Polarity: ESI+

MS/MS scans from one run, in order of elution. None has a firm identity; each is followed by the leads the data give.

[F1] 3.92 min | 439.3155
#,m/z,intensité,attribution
1,62.061,54,C2H8NO+
2,65.976,55,
3,81.070,63,C6H9+
4,84.081,438,C5H10N+
5,93.070,67,C7H9+
6,94.931,67,
7,114.066,76,
8,130.087,83,C6H12NO2+
9,131.086,70,C10H11+
10,133.101,71,C10H13+
11,153.042,63,C7H7NO3+•
12,292.227,117,C18H30NO2+
13,439.319,1000,precursor
Result: C24H43N2O5+; most likely C24H42N2O5 as [M+H]+. No structure assigned. This scan alone may not settle the call. Estimated probability 0.75.

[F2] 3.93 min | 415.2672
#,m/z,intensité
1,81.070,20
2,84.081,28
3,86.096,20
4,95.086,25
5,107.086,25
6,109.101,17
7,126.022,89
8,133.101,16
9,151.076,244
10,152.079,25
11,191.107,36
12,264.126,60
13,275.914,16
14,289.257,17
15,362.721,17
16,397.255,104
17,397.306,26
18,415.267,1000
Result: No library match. Formula: undetermined. By mass alone: 133.101 C10H13+, 109.101 C8H13+, 107.086 C8H11+, 95.086 C7H11+, 86.096 C5H12N+, 84.081 C5H10N+, 81.070 C6H9+.

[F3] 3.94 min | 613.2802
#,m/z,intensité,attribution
1,126.022,287,C2H8NO3S+
2,199.150,68,
3,203.857,61,
4,209.133,92,C16H17+
5,227.143,83,C16H19O+
6,319.240,145,C16H35N2O2S+
7,337.252,447,
8,357.223,64,
9,357.403,55,
10,365.149,134,
11,448.356,67,
12,462.268,1000,C22H40NO9+
13,463.272,106,
14,480.277,281,
15,498.292,112,C23H48NO6S2+
Result: Tentatively 3-Sulfocholyltaurine, CC(CCC(=O)NCCS(=O)(=O)O)C1CCC2C3C(O)CC4CC(OS(=O)(=O)O)CCC4(C)C3CC(O)C12C or a related isomer (C26H45NO10S2, [M+NH4]+). Estimated probability 0.52.
Ranked candidates for C26H45NO10S2 [M+NH4]+: 28% 3-Sulfocholyltaurine, CC(CCC(=O)NCCS(=O)(=O)O)C1CCC2C3C(O)CC4CC(OS(=O)(=O)O)CCC4(C)C3CC(O)C12C; 14% CC(CCC(=O)NCCS(=O)(=O)O)C1CCC2C3C(OS(=O)(=O)O)CC4CC(O)CCC4(C)C3CC(O)C12C; 3% CC(CCC(=O)NCCS(=O)(=O)O)C1CCC2C3C(O)CC4CC(O)CCC4(C)C3CC(OS(=O)(=O)O)C12C (in silico); 55% other

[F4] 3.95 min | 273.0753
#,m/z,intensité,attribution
1,95.049,165,C6H7O+
2,107.049,311,C7H7O+
3,123.044,1000,C7H7O2+
4,124.048,26,
5,148.076,64,
6,151.039,290,C8H7O3+
7,153.019,113,C7H5O4+
8,173.133,25,
9,179.034,450,C9H7O4+
10,223.117,33,
11,227.070,186,C14H11O3+
12,232.122,28,
13,232.928,119,
14,241.127,30,
15,245.081,25,
16,250.938,91,
17,255.065,236,C15H11O4+
18,273.075,954,precursor
Result: Tentatively BIDD:ER0071, O=C1c2c(O)cc(O)cc2OCC1c1ccc(O)cc1 (C15H12O5, [M+H]+). Class: Isoflavonoids. Estimated probability 0.51.
Ranked candidates for C15H12O5 [M+H]+: 51% BIDD:ER0071, O=C1c2c(O)cc(O)cc2OCC1c1ccc(O)cc1; 18% 6-Hydroxydihydrodaidzein, O=C1c2cc(O)c(O)cc2OCC1c1ccc(O)cc1; 5% 8-Hydroxydihydrodaidzein, O=C1c2ccc(O)c(O)c2OCC1c1ccc(O)cc1; 4% 7,8-dihydroxy-3-(4-hydroxyphenyl)-3,4-dihydrochromen-2-one, O=C1Oc2c(ccc(O)c2O)CC1c1ccc(O)cc1; 22% other

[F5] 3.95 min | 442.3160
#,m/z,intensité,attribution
1,70.065,54,
2,81.070,71,C6H9+
3,84.081,90,
4,93.070,73,C7H9+
5,95.085,92,C7H11+
6,109.101,67,C8H13+
7,132.077,68,
8,145.102,54,C11H13+
9,157.101,66,C12H13+
10,159.117,88,C12H15+
11,293.304,55,
12,317.228,63,
13,335.237,184,
14,353.248,782,C24H33O2+
15,354.251,175,
16,371.258,1000,C24H35O3+
17,372.262,84,
18,389.268,98,C24H37O4+
Result: Tentatively CC(CCC(=O)O)C1CCC2C3C(O)C(O)C4CC(O)CCC4(C)C3CC(O)C12C (C24H40O6, [M+NH4]+). Estimated probability 0.66.
Ranked candidates for C24H40O6 [M+NH4]+: 66% CC(CCC(=O)O)C1CCC2C3C(O)C(O)C4CC(O)CCC4(C)C3CC(O)C12C; 4% CC(CCC(=O)O)C1CCC2C3C(O)CC4(O)CC(O)CCC4(C)C3CC(O)C12C; 3% 2b-Hydroxycholate, CC(CCC(=O)O)C1CCC2C3C(O)CC4CC(O)C(O)CC4(C)C3CC(O)C12C; 27% other

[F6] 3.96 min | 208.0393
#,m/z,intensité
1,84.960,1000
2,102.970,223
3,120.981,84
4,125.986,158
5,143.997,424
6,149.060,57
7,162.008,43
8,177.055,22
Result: Likely calcium adduct ion: CaC7H10N3O2+. Estimated probability 0.80.

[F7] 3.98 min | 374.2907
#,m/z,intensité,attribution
1,70.065,81,C4H8N+
2,81.070,68,C6H9+
3,88.076,1000,C4H10NO+
4,93.070,69,C7H9+
5,95.050,29,
6,95.086,26,
7,107.086,61,C8H11+
8,109.065,26,
9,119.086,26,
10,121.101,35,
11,135.117,25,
12,188.165,326,C10H22NO2+
13,189.128,24,
14,217.123,36,
15,219.175,38,
16,260.185,64,C13H26NO4+
17,333.063,177,
18,374.290,176,precursor
Result: C20H40NO5+; most likely C20H39NO5 as [M+H]+. No structure assigned. This scan alone may not settle the call. Estimated probability 0.76.

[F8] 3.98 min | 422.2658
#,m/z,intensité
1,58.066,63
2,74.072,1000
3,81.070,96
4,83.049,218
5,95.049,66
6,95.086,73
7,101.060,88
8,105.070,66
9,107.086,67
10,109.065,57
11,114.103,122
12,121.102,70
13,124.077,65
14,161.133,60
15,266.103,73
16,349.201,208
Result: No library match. Candidate ion formulas, none certain: C22H36N3O5+ 0.11. By mass alone: 161.133 C12H17+, 121.102 C9H13+, 109.065 C7H9O+, 107.086 C8H11+, 105.070 C8H9+, 101.060 C5H9O2+, 95.086 C7H11+, 95.049 C6H7O+, 83.049 C5H7O+, 81.070 C6H9+, 74.072 C2H8N3+, 58.066 C3H8N+.

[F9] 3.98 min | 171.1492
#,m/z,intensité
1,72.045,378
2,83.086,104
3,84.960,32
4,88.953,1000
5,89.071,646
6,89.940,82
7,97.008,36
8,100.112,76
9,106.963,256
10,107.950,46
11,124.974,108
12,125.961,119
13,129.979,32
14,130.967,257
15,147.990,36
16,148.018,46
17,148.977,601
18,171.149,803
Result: C9H19N2O+; most likely C9H18N2O as [M+H]+. No structure assigned. Much of the strong signal is not assigned to this ion.

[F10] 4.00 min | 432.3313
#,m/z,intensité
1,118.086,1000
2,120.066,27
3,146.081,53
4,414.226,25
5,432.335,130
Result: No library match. Candidate ion formulas, none certain: C23H46NO6+ 0.80. If C23H46NO6+: fragments: 146.081 C6H12NO3+, 118.086 C5H12NO2+.

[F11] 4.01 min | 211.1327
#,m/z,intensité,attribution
1,67.055,168,C5H7+
2,69.070,114,C5H9+
3,80.948,116,
4,81.070,539,C6H9+
5,88.953,154,
6,91.054,263,C7H7+
7,95.085,64,C7H11+
8,97.065,148,C6H9O+
9,105.070,325,C8H9+
10,107.086,113,C8H11+
11,119.086,395,C9H11+
12,121.101,265,C9H13+
13,123.117,327,C9H15+
14,133.101,146,C10H13+
15,147.117,1000,C11H15+
16,157.102,267,C12H13+
17,165.127,201,C11H17O+
18,175.112,232,C12H15O+
Result: A weak lead: FA 12:2;O2, C12H20O4, [M+H-H2O]+. Estimated probability 0.58.

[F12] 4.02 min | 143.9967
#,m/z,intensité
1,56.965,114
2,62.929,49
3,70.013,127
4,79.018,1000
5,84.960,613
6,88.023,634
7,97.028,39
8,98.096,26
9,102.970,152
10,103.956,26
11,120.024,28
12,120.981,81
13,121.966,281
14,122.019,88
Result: Likely inorganic or metal-containing ion. This scan alone may not settle the call. Estimated probability 0.78.

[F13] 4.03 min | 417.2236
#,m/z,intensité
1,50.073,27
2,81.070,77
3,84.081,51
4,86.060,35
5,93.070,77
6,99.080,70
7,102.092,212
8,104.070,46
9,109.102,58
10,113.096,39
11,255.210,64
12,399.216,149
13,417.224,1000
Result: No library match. Formula: undetermined. By mass alone: 109.102 C8H13+, 104.070 C4H10NO2+, 102.092 C5H12NO+, 99.080 C6H11O+, 93.070 C7H9+, 86.060 C4H8NO+, 84.081 C5H10N+, 81.070 C6H9+. Possible markers: 84.081 (lysine or pipecolate immonium).

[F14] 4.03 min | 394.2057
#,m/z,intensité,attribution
1,67.055,86,C5H7+
2,67.068,73,
3,81.038,79,
4,101.060,118,C5H9O2+
5,178.123,1000,C11H16NO+
6,190.087,125,C11H12NO2+
7,210.930,92,
8,218.020,81,
9,237.110,99,
10,327.789,113,
11,353.268,96,
12,377.229,360,
13,379.249,204,
Result: Ion formula probably C17H32NO9+. Another ion of the same compound would help confirm this. Estimated probability 0.55.

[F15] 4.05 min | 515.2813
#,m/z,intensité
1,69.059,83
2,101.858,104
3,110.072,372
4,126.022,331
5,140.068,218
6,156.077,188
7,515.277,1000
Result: Ion formula probably C24H44NaO10+. Another ion of the same compound would help confirm this.

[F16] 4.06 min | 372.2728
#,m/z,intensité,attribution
1,67.054,110,C5H7+
2,71.086,112,C5H11+
3,81.070,97,C6H9+
4,83.086,120,C6H11+
5,90.977,113,
6,93.070,170,C7H9+
7,95.086,162,C7H11+
8,97.101,549,C7H13+
9,107.086,324,C8H11+
10,109.065,154,C7H9O+
11,109.101,150,C8H13+
12,121.102,181,C9H13+
13,125.096,757,C8H13O+
14,135.117,169,C10H15+
15,189.112,513,C9H17O4+
16,277.214,258,
17,294.241,1000,
18,355.263,146,
Result: The ion is C20H38NO5+. Estimated probability 0.98.

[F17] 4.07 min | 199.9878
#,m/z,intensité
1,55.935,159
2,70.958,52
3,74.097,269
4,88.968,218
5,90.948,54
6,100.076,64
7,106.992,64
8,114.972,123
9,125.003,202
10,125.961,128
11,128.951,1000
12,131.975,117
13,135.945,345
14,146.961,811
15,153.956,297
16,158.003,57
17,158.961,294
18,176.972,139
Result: Likely inorganic or metal-containing ion. Estimated probability 0.80.

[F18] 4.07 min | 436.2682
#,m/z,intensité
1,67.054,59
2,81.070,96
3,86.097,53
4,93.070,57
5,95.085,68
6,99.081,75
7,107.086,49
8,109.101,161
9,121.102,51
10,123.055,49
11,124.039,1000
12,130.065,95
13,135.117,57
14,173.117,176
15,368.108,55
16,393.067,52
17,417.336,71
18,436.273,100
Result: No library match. Candidate ion formulas, none certain: C24H38NO6+ 0.59. If C24H38NO6+: fragments: 173.117 C9H17O3+, 135.117 C10H15+, 121.102 C9H13+, 109.101 C8H13+, 107.086 C8H11+, 99.081 C6H11O+, 95.085 C7H11+, 93.070 C7H9+, 81.070 C6H9+, 67.054 C5H7+.

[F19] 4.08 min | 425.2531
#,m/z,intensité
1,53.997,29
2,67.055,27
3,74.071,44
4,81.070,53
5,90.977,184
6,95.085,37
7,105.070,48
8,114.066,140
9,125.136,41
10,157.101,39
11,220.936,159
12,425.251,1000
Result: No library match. Formula: undetermined. By mass alone: 157.101 C12H13+, 105.070 C8H9+, 95.085 C7H11+, 81.070 C6H9+, 74.071 C2H8N3+, 67.055 C5H7+.

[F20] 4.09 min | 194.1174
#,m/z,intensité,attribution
1,58.066,159,C3H8N+
2,89.060,22,
3,107.049,27,C7H7O+
4,135.044,569,C8H7O2+
5,136.048,20,
6,194.118,1000,precursor
Result: Tentatively (4-carboxyphenyl)methyl-trimethylazanium, C[N+](C)(C)Cc1ccc(C(=O)O)cc1 (C11H16NO2, [M]+). Estimated probability 0.58.
Ranked candidates for C11H16NO2 [M]+: 58% (4-carboxyphenyl)methyl-trimethylazanium, C[N+](C)(C)Cc1ccc(C(=O)O)cc1; 6% (3-carboxyphenyl)methyl-trimethylazanium, C[N+](C)(C)Cc1cccc(C(=O)O)c1; 36% other

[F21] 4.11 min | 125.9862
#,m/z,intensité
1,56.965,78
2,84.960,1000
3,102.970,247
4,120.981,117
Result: Likely calcium adduct ion: CaC3H4NO2+. Estimated probability 0.65.

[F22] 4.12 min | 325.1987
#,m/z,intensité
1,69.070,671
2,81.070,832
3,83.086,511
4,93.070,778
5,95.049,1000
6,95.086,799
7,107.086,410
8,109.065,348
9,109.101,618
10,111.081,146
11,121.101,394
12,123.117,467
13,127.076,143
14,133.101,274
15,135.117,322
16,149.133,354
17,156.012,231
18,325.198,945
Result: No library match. Candidate ion formulas, none certain: C16H30NaO5+ 0.11. By mass alone: 149.133 C11H17+, 135.117 C10H15+, 133.101 C10H13+, 127.076 C7H11O2+, 123.117 C9H15+, 121.101 C9H13+, 111.081 C7H11O+, 109.101 C8H13+, 109.065 C7H9O+, 107.086 C8H11+, 95.086 C7H11+, 95.049 C6H7O+, 93.070 C7H9+, 83.086 C6H11+, 81.070 C6H9+, 69.070 C5H9+.

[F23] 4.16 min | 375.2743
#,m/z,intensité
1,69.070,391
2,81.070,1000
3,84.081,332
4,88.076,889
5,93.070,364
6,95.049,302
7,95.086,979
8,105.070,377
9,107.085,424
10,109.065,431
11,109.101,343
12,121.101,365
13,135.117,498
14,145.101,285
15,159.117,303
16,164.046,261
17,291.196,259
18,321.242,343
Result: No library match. Formula: undetermined. Precursor loses 3 H2O to 321.242. By mass alone: 159.117 C12H15+, 145.101 C11H13+, 135.117 C10H15+, 121.101 C9H13+, 109.101 C8H13+, 109.065 C7H9O+, 107.085 C8H11+, 105.070 C8H9+, 95.086 C7H11+, 93.070 C7H9+, 88.076 C4H10NO+, 84.081 C5H10N+, 81.070 C6H9+, 69.070 C5H9+. Possible markers: 84.081 (lysine or pipecolate immonium).

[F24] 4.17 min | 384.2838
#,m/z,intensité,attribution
1,59.050,31,C3H7O+
2,74.072,260,
3,120.918,21,
4,193.121,29,
5,198.161,35,C10H20N3O+
6,270.179,39,
7,343.897,22,
8,376.761,26,
9,384.285,1000,precursor
Result: Ion formula probably C20H38N3O4+. This scan alone may not settle the call. Estimated probability 0.71.

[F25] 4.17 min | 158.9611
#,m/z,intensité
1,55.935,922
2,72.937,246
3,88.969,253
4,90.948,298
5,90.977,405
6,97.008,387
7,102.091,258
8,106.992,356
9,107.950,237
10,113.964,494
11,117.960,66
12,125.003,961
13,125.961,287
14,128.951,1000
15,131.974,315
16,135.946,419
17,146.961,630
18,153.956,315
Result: Likely inorganic or metal-containing ion. Estimated probability 0.80.
